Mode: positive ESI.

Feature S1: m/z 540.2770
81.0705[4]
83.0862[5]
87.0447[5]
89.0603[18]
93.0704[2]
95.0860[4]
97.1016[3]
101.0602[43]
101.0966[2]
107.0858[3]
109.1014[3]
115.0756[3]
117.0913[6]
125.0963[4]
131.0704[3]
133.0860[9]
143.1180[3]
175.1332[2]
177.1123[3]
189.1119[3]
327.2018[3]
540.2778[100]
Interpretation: Low-mass fragments fit 143.1180 C7H15N2O+, 131.0704 C6H11O3+, 125.0963 C8H13O+, 117.0913 C6H13O2+, 115.0756 C6H11O2+, 109.1014 C8H13+, 107.0858 C8H11+, 101.0602 C5H9O2+, 97.1016 C7H13+, 95.0860 C7H11+, 89.0603 C4H9O2+, 87.0447 C4H7O2+, 83.0862 C6H11+, 81.0705 C6H9+. Commonly read as 89.0603 (polyethylene glycol unit), though other structures fit. No confident formula. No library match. Elutes at 4.8 min.

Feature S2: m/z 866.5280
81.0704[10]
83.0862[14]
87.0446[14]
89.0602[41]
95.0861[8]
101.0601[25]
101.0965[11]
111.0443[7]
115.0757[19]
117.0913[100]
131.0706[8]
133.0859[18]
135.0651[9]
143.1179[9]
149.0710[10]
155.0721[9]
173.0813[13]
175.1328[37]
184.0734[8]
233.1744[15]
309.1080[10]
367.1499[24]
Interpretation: Low-mass fragments fit 173.0813 C8H13O4+, 143.1179 C7H15N2O+, 131.0706 C6H11O3+, 117.0913 C6H13O2+, 115.0757 C6H11O2+, 111.0443 C6H7O2+, 101.0965 C6H13O+, 101.0601 C5H9O2+, 95.0861 C7H11+, 89.0602 C4H9O2+, 87.0446 C4H7O2+, 83.0862 C6H11+, 81.0704 C6H9+. Commonly read as 89.0602 (polyethylene glycol unit), though other structures fit. No confident formula. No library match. Elutes at 4.8 min.

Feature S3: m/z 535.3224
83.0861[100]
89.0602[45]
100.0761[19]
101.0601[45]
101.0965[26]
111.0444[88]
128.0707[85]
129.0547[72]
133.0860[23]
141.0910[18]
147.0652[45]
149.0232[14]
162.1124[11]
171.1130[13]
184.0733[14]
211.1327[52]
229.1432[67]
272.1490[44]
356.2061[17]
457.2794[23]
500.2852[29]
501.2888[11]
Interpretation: Neutral losses: H2O + NH3 to 500.2852. Formula candidates: C25H47N2O10+ (100% of fragment height). If C25H47N2O10+: fragments: 500.2852 C25H42NO9+, 457.2794 C24H41O8+, 356.2061 C18H30NO6+, 272.1490 C13H22NO5+, 229.1432 C12H21O4+, 211.1327 C12H19O3+, 171.1130 C8H15N2O2+, 162.1124 C7H16NO3+, 149.0232 C8H5O3+, 147.0652 C6H11O4+, 141.0910 C8H13O2+, 129.0547 C6H9O3+, 128.0707 C6H10NO2+, 111.0444 C6H7O2+, 101.0965 C6H13O+, 101.0601 C5H9O2+, 100.0761 C5H10NO+, 89.0602 C4H9O2+, 83.0861 C6H11+. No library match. Elutes at 4.8 min.

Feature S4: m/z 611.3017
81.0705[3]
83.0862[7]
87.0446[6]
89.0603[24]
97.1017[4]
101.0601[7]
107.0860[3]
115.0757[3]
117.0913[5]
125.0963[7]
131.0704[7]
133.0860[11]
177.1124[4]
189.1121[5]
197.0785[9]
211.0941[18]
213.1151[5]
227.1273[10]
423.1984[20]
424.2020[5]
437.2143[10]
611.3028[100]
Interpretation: Ion formula probably C29H48NaO12+. Elutes at 4.8 min.
Fragment ions: 611.3028: precursor; 437.2143: C21H34NaO8+; 423.1984: C20H32NaO8+; 227.1273: C12H19O4+; 211.0941: C9H16NaO4+; 197.0785: C8H14NaO4+; 189.1121: C9H17O4+; 131.0704: C6H11O3+; 125.0963: C8H13O+; 117.0913: C6H13O2+; 115.0757: C6H11O2+; 107.0860: C8H11+; 101.0601: C5H9O2+; 97.1017: C7H13+; 89.0603: C4H9O2+; 87.0446: C4H7O2+; 83.0862: C6H11+; 81.0705: C6H9+

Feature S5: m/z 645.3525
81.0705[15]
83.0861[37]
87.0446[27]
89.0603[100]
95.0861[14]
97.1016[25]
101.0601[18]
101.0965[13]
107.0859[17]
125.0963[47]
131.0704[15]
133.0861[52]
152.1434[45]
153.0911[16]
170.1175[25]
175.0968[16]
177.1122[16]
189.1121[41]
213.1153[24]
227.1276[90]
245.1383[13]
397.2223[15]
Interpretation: Low-mass fragments fit 152.1434 C10H18N+, 131.0704 C6H11O3+, 125.0963 C8H13O+, 107.0859 C8H11+, 101.0965 C6H13O+, 101.0601 C5H9O2+, 97.1016 C7H13+, 95.0861 C7H11+, 89.0603 C4H9O2+, 87.0446 C4H7O2+, 83.0861 C6H11+, 81.0705 C6H9+. Commonly read as 89.0603 (polyethylene glycol unit), though other structures fit. No confident formula. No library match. Elutes at 4.8 min.

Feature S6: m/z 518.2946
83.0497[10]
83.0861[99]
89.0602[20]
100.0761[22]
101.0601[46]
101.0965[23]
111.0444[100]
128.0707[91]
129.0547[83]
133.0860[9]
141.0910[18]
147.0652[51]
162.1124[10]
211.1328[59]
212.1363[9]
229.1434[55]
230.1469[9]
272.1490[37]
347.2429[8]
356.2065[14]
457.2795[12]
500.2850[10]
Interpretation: Ion formula probably C25H44NO10+. The call may need more than this one scan. Elutes at 4.8 min.
Fragment ions: 500.2850: C25H42NO9+ loss of H2O; 457.2795: C24H41O8+ loss of CH3NO2; 356.2065: C18H30NO6+; 347.2429: C18H35O6+; 272.1490: C13H22NO5+; 229.1434: C12H21O4+; 211.1328: C12H19O3+; 162.1124: C7H16NO3+; 147.0652: C6H11O4+; 141.0910: C8H13O2+; 129.0547: C6H9O3+; 111.0444: C6H7O2+; 101.0965: C6H13O+; 101.0601: C5H9O2+; 89.0602: C4H9O2+; 83.0861: C6H11+; 83.0497: C5H7O+

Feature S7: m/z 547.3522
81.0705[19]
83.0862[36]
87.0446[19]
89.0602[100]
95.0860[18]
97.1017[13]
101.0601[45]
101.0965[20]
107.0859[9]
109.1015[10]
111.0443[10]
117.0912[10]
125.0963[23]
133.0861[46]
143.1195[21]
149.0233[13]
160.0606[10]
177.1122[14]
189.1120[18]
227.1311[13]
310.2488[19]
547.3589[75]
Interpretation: Low-mass fragments fit 125.0963 C8H13O+, 117.0912 C6H13O2+, 111.0443 C6H7O2+, 109.1015 C8H13+, 107.0859 C8H11+, 101.0965 C6H13O+, 101.0601 C5H9O2+, 97.1017 C7H13+, 95.0860 C7H11+, 89.0602 C4H9O2+, 87.0446 C4H7O2+, 83.0862 C6H11+, 81.0705 C6H9+. Commonly read as 89.0602 (polyethylene glycol unit), though other structures fit. No confident formula. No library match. Elutes at 4.8 min.

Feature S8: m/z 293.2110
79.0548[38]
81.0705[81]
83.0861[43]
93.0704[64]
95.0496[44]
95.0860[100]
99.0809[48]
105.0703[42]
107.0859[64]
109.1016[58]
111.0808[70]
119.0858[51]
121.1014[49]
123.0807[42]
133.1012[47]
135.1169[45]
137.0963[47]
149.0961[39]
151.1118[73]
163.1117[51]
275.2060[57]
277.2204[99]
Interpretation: Low-mass fragments fit 163.1117 C11H15O+, 151.1118 C10H15O+, 149.0961 C10H13O+, 137.0963 C9H13O+, 135.1169 C10H15+, 123.0807 C8H11O+, 121.1014 C9H13+, 119.0858 C9H11+, 111.0808 C7H11O+, 109.1016 C8H13+, 107.0859 C8H11+, 105.0703 C8H9+, 99.0809 C6H11O+, 95.0860 C7H11+, 95.0496 C6H7O+, 93.0704 C7H9+, 83.0861 C6H11+, 81.0705 C6H9+, 79.0548 C6H7+. No confident formula. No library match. Elutes at 4.7 min.

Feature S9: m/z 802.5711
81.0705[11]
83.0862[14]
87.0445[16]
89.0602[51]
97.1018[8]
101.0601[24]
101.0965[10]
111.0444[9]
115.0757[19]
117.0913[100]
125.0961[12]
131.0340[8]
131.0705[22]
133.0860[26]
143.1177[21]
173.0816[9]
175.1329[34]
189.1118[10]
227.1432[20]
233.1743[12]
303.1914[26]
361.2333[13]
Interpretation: Low-mass fragments fit 131.0705 C6H11O3+, 125.0961 C8H13O+, 117.0913 C6H13O2+, 115.0757 C6H11O2+, 111.0444 C6H7O2+, 101.0965 C6H13O+, 101.0601 C5H9O2+, 97.1018 C7H13+, 89.0602 C4H9O2+, 87.0445 C4H7O2+, 83.0862 C6H11+, 81.0705 C6H9+. Commonly read as 89.0602 (polyethylene glycol unit), though other structures fit. No confident formula. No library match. Elutes at 4.8 min.

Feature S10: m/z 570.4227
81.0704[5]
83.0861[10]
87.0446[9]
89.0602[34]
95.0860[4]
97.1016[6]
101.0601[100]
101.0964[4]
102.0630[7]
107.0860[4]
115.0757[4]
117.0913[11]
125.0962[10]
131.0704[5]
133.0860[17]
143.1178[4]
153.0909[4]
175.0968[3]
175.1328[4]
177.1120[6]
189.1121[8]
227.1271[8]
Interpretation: Low-mass fragments fit 131.0704 C6H11O3+, 125.0962 C8H13O+, 117.0913 C6H13O2+, 101.0601 C5H9O2+, 97.1016 C7H13+, 89.0602 C4H9O2+, 87.0446 C4H7O2+, 83.0861 C6H11+, 81.0704 C6H9+. Commonly read as 89.0602 (polyethylene glycol unit), though other structures fit. No confident formula. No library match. Elutes at 4.7 min.

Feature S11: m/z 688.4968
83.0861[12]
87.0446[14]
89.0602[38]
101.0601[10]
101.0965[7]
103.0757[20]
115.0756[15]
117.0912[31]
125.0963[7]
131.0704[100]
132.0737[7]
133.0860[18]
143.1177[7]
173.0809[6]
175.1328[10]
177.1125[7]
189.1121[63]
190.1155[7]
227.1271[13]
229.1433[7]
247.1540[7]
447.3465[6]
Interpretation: Low-mass fragments fit 131.0704 C6H11O3+, 125.0963 C8H13O+, 117.0912 C6H13O2+, 115.0756 C6H11O2+, 103.0757 C5H11O2+, 101.0965 C6H13O+, 101.0601 C5H9O2+, 89.0602 C4H9O2+, 87.0446 C4H7O2+, 83.0861 C6H11+. Commonly read as 89.0602 (polyethylene glycol unit), though other structures fit. No confident formula. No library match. Elutes at 4.7 min.

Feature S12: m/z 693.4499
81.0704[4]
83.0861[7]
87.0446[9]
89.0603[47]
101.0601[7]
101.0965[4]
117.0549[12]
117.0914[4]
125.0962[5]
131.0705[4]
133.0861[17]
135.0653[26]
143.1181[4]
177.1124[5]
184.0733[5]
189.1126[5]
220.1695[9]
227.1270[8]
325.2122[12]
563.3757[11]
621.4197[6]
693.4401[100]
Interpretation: Low-mass fragments fit 143.1181 C7H15N2O+, 131.0705 C6H11O3+, 125.0962 C8H13O+, 117.0914 C6H13O2+, 117.0549 C5H9O3+, 101.0965 C6H13O+, 101.0601 C5H9O2+, 89.0603 C4H9O2+, 87.0446 C4H7O2+, 83.0861 C6H11+, 81.0704 C6H9+. Commonly read as 89.0603 (polyethylene glycol unit), though other structures fit. No confident formula. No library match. Elutes at 4.7 min.

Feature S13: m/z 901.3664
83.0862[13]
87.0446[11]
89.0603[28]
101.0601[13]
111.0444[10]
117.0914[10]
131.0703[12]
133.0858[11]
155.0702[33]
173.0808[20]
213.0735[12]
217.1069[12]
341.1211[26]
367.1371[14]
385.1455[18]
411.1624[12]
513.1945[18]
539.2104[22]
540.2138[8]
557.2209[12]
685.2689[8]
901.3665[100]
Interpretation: Low-mass fragments fit 131.0703 C6H11O3+, 117.0914 C6H13O2+, 111.0444 C6H7O2+, 101.0601 C5H9O2+, 89.0603 C4H9O2+, 87.0446 C4H7O2+, 83.0862 C6H11+. Commonly read as 89.0603 (polyethylene glycol unit), though other structures fit. No confident formula. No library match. Elutes at 4.7 min.

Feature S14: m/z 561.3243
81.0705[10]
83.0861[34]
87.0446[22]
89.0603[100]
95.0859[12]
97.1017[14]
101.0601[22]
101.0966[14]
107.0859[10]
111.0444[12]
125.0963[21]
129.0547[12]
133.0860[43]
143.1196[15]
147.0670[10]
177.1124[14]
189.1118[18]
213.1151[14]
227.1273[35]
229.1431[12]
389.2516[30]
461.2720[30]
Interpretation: Ion formula probably C28H49O11+. Elutes at 4.7 min.
Fragment ions: 229.1431: C12H21O4+; 227.1273: C12H19O4+; 189.1118: C9H17O4+; 129.0547: C6H9O3+; 125.0963: C8H13O+; 111.0444: C6H7O2+; 107.0859: C8H11+; 101.0966: C6H13O+; 101.0601: C5H9O2+; 97.1017: C7H13+; 95.0859: C7H11+; 89.0603: C4H9O2+; 87.0446: C4H7O2+; 83.0861: C6H11+; 81.0705: C6H9+

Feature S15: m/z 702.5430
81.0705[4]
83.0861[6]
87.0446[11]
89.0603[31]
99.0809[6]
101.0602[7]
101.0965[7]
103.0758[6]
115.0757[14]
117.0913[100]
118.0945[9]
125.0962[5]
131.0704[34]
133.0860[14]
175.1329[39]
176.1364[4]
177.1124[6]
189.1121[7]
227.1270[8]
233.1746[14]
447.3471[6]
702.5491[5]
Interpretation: Low-mass fragments fit 131.0704 C6H11O3+, 125.0962 C8H13O+, 117.0913 C6H13O2+, 115.0757 C6H11O2+, 103.0758 C5H11O2+, 101.0965 C6H13O+, 101.0602 C5H9O2+, 99.0809 C6H11O+, 89.0603 C4H9O2+, 87.0446 C4H7O2+, 83.0861 C6H11+. Commonly read as 89.0603 (polyethylene glycol unit), though other structures fit. No confident formula. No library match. Elutes at 4.8 min.

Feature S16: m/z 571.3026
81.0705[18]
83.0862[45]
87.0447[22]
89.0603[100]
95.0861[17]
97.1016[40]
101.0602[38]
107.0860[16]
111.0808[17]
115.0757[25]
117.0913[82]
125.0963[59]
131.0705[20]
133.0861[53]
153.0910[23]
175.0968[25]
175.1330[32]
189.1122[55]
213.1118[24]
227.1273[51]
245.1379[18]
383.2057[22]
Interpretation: Low-mass fragments fit 131.0705 C6H11O3+, 125.0963 C8H13O+, 117.0913 C6H13O2+, 115.0757 C6H11O2+, 111.0808 C7H11O+, 107.0860 C8H11+, 101.0602 C5H9O2+, 97.1016 C7H13+, 95.0861 C7H11+, 89.0603 C4H9O2+, 87.0447 C4H7O2+, 83.0862 C6H11+, 81.0705 C6H9+. Commonly read as 89.0603 (polyethylene glycol unit), though other structures fit. Formula candidates: C29H48O9P+ (100% of fragment height); C31H43N2O8+ (100% of fragment height). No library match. Elutes at 4.8 min.

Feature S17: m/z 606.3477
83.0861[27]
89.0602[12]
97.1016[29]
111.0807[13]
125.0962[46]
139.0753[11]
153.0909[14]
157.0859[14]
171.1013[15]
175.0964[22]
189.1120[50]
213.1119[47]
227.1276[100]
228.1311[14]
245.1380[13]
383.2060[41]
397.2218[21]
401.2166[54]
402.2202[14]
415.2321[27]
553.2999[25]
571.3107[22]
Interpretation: Ion formula probably C29H52NO12+. Elutes at 4.8 min.
Fragment ions: 571.3107: C29H47O11+ loss of H2O + NH3; 553.2999: C29H45O10+ loss of 2 H2O + NH3; 415.2321: C21H35O8+; 401.2166: C20H33O8+; 397.2218: C21H33O7+; 383.2060: C20H31O7+; 245.1380: C12H21O5+; 227.1276: C12H19O4+; 213.1119: C11H17O4+; 189.1120: C9H17O4+; 175.0964: C8H15O4+; 171.1013: C9H15O3+; 157.0859: C8H13O3+; 153.0909: C9H13O2+; 139.0753: C8H11O2+; 125.0962: C8H13O+; 111.0807: C7H11O+; 97.1016: C7H13+; 89.0602: C4H9O2+; 83.0861: C6H11+

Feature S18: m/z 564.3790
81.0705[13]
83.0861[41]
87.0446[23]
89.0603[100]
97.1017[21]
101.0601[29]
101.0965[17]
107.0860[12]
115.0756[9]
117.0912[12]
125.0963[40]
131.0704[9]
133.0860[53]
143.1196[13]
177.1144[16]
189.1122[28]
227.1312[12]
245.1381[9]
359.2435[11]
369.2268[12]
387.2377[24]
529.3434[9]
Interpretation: Low-mass fragments fit 131.0704 C6H11O3+, 125.0963 C8H13O+, 117.0912 C6H13O2+, 115.0756 C6H11O2+, 107.0860 C8H11+, 101.0965 C6H13O+, 101.0601 C5H9O2+, 97.1017 C7H13+, 89.0603 C4H9O2+, 87.0446 C4H7O2+, 83.0861 C6H11+, 81.0705 C6H9+. Commonly read as 89.0603 (polyethylene glycol unit), though other structures fit. No confident formula. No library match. Elutes at 4.7 min.

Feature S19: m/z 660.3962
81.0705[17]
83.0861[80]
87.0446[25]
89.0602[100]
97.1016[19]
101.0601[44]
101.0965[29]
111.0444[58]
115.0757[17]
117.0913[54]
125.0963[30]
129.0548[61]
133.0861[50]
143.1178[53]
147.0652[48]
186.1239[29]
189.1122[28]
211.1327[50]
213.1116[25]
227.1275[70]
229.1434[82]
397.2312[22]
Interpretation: Ion formula probably C33H58NO12+. The call may need more than this one scan. Elutes at 4.8 min.
Fragment ions: 229.1434: C12H21O4+; 227.1275: C12H19O4+; 213.1116: C11H17O4+; 211.1327: C12H19O3+; 189.1122: C9H17O4+; 147.0652: C6H11O4+; 129.0548: C6H9O3+; 125.0963: C8H13O+; 117.0913: C6H13O2+; 115.0757: C6H11O2+; 111.0444: C6H7O2+; 101.0965: C6H13O+; 101.0601: C5H9O2+; 97.1016: C7H13+; 89.0602: C4H9O2+; 87.0446: C4H7O2+; 83.0861: C6H11+; 81.0705: C6H9+

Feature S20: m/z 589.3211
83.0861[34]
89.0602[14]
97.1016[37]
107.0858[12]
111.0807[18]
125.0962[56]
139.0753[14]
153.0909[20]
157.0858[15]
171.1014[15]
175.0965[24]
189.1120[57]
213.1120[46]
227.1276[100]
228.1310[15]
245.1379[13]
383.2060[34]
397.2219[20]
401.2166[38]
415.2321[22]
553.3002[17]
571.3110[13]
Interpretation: Ion formula probably C29H49O12+. Elutes at 4.8 min.
Fragment ions: 571.3110: C29H47O11+ loss of H2O; 553.3002: C29H45O10+ loss of 2 H2O; 415.2321: C21H35O8+; 401.2166: C20H33O8+; 397.2219: C21H33O7+; 383.2060: C20H31O7+; 245.1379: C12H21O5+; 227.1276: C12H19O4+; 213.1120: C11H17O4+; 189.1120: C9H17O4+; 175.0965: C8H15O4+; 171.1014: C9H15O3+; 157.0858: C8H13O3+; 153.0909: C9H13O2+; 139.0753: C8H11O2+; 125.0962: C8H13O+; 111.0807: C7H11O+; 107.0858: C8H11+; 97.1016: C7H13+; 89.0602: C4H9O2+; 83.0861: C6H11+

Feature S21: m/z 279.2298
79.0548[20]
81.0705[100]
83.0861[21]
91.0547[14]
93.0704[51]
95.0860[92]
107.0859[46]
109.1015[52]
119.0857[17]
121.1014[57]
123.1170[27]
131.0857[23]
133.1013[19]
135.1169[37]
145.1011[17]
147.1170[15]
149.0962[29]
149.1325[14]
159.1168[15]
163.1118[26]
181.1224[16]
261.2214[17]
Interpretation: Low-mass fragments fit 83.0861 C6H11+, 79.0548 C6H7+. Formula candidates: C16H32NaO2+ (85% of fragment height). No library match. Elutes at 4.8 min.

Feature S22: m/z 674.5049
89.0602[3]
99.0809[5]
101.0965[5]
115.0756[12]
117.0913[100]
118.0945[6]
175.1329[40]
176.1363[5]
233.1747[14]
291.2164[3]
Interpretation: Likely PPG (11), CC(O)COC(C)COC(C)COC(C)COC(C)COC(C)COC(C)COC(C)COC(C)COC(C)COC(C)CO (C33H68O12, [M+NH4]+). Class: Organooxygen compounds. Elutes at 4.8 min.
Fragment ions: 233.1747: C12H25O4+; 175.1329: C9H19O3+; 117.0913: C6H13O2+; 115.0756: C6H11O2+; 101.0965: C6H13O+; 99.0809: C6H11O+
Possible structures for C33H68O12 [M+NH4]+ (probability): PPG (11), CC(O)COC(C)COC(C)COC(C)COC(C)COC(C)COC(C)COC(C)COC(C)COC(C)COC(C)CO: 0.71; something else: 0.29

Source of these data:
Sample origin: Homo sapiens
MS platform: Q Exactive
Preparation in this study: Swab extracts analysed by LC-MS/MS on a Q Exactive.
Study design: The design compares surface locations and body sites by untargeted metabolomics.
Area: left
Material: skin swab
Project: MS Human habitat Group 3
